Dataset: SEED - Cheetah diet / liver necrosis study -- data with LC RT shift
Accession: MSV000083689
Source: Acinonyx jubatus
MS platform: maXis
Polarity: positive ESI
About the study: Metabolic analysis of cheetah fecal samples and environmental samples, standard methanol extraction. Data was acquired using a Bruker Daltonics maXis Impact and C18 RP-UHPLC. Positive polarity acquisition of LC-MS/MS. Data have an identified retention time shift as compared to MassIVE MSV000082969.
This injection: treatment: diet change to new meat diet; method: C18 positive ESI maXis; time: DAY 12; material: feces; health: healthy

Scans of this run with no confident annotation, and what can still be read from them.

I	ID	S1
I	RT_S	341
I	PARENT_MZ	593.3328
124.076   5% C7H10NO+
180.102   100% C10H14NO2+
181.106   12%
303.171   60% C17H23N2O3+
304.174   12%
343.166   11% C19H23N2O4+
344.173   10% C19H24N2O4+•
468.249   10% C26H34N3O5+
469.252   2%
511.204   3%
529.213   3%
//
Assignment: Tentatively Urobilinogen, CCC1=C(C)C(Cc2[nH]c(Cc3[nH]c(CC4NC(=O)C(C)=C4CC)c(C)c3CCC(=O)O)c(CCC(=O)O)c2C)NC1=O (C33H44N4O6, [M+H]+).
Structure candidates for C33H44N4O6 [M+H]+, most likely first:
- Urobilinogen, CCC1=C(C)C(Cc2[nH]c(Cc3[nH]c(CC4NC(=O)C(C)=C4CC)c(C)c3CCC(=O)O)c(CCC(=O)O)c2C)NC1=O 0.65
- CCC1=C(C)C(Cc2[nH]c(Cc3[nH]c(CC4NC(=O)C(CC)=C4C)c(C)c3CCC(=O)O)c(CCC(=O)O)c2C)NC1=O 0.06
- not listed 0.29

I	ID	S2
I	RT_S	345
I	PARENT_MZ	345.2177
123.056   7% C6H7N2O+
146.060   31% C9H8NO+
147.056   19% C8H7N2O+
161.071   12% C9H9N2O+
162.055   10% C9H8NO2+
162.077   6%
170.061   8% C11H8NO+
172.041   9%
180.103   53% C10H14NO2+
184.076   10% C12H10NO+
185.076   8%
187.086   13% C11H11N2O+
198.094   6%
199.088   7%
202.048   7%
204.034   6%
205.061   6% C10H9N2O3+
206.066   12%
207.077   8% C10H11N2O3+
215.078   6%
216.067   10% C12H10NO3+
219.075   24%
284.198   39%
285.197   100% C18H25N2O+
286.203   16%
299.212   9% C19H27N2O+
301.231   7%
345.216   24% C20H29N2O3+ precursor
//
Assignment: Ion C20H29N2O3+, likely [M+H]+ of C20H28N2O3; structure open. A better scan would help confirm this.

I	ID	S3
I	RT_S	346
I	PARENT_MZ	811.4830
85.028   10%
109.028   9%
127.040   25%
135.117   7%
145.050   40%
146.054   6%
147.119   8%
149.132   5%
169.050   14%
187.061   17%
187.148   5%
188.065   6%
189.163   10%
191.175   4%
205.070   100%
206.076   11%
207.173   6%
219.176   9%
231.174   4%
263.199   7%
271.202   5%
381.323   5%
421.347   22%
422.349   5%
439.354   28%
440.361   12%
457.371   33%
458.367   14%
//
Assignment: Ion formula C43H71O14+; adduct and structure open. A better scan would help confirm this.

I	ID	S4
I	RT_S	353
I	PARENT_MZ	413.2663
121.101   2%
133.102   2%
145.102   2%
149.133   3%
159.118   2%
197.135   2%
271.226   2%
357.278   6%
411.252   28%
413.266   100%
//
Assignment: Ion formula C24H38NaO4+; adduct and structure open. A better scan would help confirm this.

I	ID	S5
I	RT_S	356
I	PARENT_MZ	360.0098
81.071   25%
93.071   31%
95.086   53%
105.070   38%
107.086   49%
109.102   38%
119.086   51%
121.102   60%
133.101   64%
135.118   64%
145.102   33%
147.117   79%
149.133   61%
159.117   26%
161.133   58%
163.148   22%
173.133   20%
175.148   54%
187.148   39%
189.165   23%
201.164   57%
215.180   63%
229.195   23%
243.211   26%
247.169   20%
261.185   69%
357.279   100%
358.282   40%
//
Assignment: Fragments with one fitting formula: 159.117 C12H15+, 149.133 C11H17+, 147.117 C11H15+, 135.118 C10H15+, 133.101 C10H13+, 121.102 C9H13+, 119.086 C9H11+, 109.102 C8H13+, 107.086 C8H11+, 105.070 C8H9+, 95.086 C7H11+, 93.071 C7H9+, 81.071 C6H9+. No formula scored well. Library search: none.

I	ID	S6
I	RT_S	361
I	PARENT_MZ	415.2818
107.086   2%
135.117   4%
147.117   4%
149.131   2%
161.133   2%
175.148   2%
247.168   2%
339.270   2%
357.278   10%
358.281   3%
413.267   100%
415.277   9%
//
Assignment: Ion formula C24H40NaO4+; adduct and structure open.

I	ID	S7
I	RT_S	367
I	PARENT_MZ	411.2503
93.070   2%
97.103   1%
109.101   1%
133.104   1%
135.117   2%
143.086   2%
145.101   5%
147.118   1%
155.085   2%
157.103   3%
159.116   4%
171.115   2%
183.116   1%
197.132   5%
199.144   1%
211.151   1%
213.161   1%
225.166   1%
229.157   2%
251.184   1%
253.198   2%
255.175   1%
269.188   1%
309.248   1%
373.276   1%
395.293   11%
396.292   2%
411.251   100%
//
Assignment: Best ion formula, uncertain: C24H36NaO4+.

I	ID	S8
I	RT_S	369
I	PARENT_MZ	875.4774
109.029   1% C6H5O2+
127.040   1% C6H7O3+
437.195   3% C24H30NaO6+
445.230   1% C18H37O12+
446.233   1%
446.723   1%
487.272   1% C28H39O7+
505.288   1% C21H45O13+
843.440   1%
872.460   1%
872.969   1%
873.472   1%
875.477   100% C45H72NaO15+ precursor
//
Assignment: Ion C45H72NaO15+, likely [M+Na]+ of C45H72O15; structure open. This ion alone may not settle the call.

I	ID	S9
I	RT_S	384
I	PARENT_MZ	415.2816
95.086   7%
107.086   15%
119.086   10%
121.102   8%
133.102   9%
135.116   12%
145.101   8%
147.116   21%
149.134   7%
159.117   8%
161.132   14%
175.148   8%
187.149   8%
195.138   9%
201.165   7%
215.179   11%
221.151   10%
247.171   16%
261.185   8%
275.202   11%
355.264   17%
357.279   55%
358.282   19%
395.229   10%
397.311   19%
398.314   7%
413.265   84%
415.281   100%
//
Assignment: Ion formula C24H40NaO4+; adduct and structure open. May be an in-source fragment.

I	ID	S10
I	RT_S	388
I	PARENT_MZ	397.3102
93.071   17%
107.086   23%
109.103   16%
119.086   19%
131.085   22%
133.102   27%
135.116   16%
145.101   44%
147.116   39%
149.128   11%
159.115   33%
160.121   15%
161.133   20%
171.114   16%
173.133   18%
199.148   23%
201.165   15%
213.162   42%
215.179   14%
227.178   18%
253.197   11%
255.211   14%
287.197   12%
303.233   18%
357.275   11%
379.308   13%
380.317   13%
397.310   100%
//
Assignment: Ion formula C27H41O2+; adduct and structure open. A better scan would help confirm this.

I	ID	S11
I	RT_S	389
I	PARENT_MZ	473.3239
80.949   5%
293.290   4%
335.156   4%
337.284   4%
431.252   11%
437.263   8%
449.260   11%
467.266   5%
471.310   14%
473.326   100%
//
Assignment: Best ion formula, uncertain: C27H46NaO5+. A better scan would help confirm this.

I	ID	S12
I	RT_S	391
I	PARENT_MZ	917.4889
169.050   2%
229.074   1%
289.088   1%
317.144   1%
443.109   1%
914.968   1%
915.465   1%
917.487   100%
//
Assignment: Best ion formula, uncertain: C47H74NaO16+. A better scan would help confirm this.

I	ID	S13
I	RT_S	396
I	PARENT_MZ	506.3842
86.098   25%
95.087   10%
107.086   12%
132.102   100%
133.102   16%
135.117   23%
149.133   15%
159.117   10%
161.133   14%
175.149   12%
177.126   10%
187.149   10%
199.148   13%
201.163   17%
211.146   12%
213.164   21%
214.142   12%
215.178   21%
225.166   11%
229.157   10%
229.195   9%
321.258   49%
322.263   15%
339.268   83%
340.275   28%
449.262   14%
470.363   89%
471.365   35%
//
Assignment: [M+H]+ of C30H51NO5; probably leucinodeoxycholic acid, CC(C)CC(NC(=O)CCC(C)C1CCC2C3CCC4CC(O)CCC4(C)C3CC(O)C12C)C(=O)O or a near isomer.

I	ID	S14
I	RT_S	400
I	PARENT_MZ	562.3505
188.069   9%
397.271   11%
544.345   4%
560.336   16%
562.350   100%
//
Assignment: Ion formula C33H49NNaO5+; adduct and structure open.

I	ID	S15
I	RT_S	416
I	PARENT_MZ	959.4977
109.029   1% C6H5O2+
169.049   3% C8H9O4+
271.079   1% C10H16NaO7+
331.100   1% C12H20NaO9+
488.234   1%
488.737   1%
956.495   2%
956.990   1%
957.490   1%
957.988   1%
959.498   100% C49H76NaO17+ precursor
//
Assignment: Ion C49H76NaO17+, likely [M+Na]+ of C49H76O17; structure open. This ion alone may not settle the call.
